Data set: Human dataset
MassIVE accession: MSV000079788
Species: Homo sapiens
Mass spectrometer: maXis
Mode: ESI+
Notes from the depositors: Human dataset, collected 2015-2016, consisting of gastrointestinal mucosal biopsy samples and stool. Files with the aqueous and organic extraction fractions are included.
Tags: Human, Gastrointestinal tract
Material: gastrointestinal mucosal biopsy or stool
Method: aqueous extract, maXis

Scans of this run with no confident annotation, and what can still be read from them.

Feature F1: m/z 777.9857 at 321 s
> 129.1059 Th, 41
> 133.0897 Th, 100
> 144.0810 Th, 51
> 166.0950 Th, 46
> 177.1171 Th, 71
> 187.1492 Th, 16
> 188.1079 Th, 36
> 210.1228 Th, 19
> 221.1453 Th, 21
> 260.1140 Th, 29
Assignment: Low-mass fragments fit 144.0810 C10H10N+.

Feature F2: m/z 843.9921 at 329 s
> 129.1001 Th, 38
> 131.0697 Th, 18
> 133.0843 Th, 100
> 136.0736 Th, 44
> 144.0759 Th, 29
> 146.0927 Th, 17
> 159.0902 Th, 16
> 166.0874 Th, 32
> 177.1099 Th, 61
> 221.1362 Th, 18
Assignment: Unassigned.

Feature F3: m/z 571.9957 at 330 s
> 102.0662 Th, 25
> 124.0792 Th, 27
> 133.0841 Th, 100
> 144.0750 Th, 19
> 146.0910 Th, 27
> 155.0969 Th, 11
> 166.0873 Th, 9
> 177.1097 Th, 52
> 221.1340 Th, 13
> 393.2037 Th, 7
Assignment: Low-mass fragments fit 146.0910 C5H12N3O2+, 144.0750 C5H10N3O2+.
